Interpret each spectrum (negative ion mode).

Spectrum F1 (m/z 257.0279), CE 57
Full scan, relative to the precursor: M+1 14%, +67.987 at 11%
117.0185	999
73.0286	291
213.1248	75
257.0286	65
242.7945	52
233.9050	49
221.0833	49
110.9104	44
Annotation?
Ion formula probably C10H9O8-. (p = 0.71). Eluted at 1.1 min.
Assigned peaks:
- m/z 257.0286 C10H9O8- (precursor)
- m/z 117.0185 C4H5O4-
- m/z 73.0286 C3H5O2-

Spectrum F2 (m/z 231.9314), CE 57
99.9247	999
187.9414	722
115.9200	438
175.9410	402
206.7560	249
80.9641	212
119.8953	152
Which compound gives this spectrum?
Reads as inorganic or metal-containing ion. (p = 0.80). Eluted at 1.1 min.

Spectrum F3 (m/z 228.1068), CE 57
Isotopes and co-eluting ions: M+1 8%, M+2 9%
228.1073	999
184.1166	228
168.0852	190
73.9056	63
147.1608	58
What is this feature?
Ion formula probably C10H15N2O4-. The selected precursor is its M+1 isotope peak. Eluted at 1.1 min.

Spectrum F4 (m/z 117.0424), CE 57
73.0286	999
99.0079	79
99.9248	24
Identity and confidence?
Ion formula probably C2H5N4O2-. A better scan would help confirm this. (p = 0.75) The spectrum may be mixed. Eluted at 1.1 min.
Ranked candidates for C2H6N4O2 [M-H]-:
- Biurea, NC(=O)NNC(N)=O 0.18
- not listed 0.82

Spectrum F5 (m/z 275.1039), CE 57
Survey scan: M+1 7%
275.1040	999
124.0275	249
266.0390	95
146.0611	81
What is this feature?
C14H15N2O4-; most likely C14H16N2O4 as [M-H]-. No structure assigned. A better scan would help confirm this. (p = 0.86). Eluted at 1.1 min.
Ranked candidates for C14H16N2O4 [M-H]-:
- 3-(5-benzyl-3,6-dioxopiperazin-2-yl)propanoic acid, O=C(O)CCC1NC(=O)C(Cc2ccccc2)NC1=O 0.37
- 3-(4-benzyl-3,6-dioxopiperazin-2-yl)propanoic acid, O=C(O)CCC1NC(=O)CN(Cc2ccccc2)C1=O 0.04
- not listed 0.59
Assigned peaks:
- m/z 275.1040 C14H15N2O4- (precursor)
- m/z 146.0611 C9H8NO-
- m/z 124.0275 C5H4N2O2-•

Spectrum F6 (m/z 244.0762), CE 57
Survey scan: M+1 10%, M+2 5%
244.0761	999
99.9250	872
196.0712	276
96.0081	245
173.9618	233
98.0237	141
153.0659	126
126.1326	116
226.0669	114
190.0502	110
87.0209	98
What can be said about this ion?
C9H14N3O3S-; most likely C9H15N3O3S as [M-H]-. No structure assigned. Eluted at 1.2 min.

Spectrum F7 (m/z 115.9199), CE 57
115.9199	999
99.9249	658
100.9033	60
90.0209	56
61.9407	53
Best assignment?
Reads as inorganic or metal-containing ion. (p = 0.65). Eluted at 1.2 min.

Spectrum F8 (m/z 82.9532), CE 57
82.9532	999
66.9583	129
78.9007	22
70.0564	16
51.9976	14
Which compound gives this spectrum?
Reads as inorganic or metal-containing ion. (p = 0.65). Eluted at 1.2 min.

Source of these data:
Acquired on: Thermo Q Exactive HF hybrid Orbitrap
Sample metadata: run type: pooled QC; sample source: bacterial growth media; chromatography: HILIC; ACQUITY UPLC BEH Amide (150 x 2.1mm,1.7um); factor: Pool
Dataset: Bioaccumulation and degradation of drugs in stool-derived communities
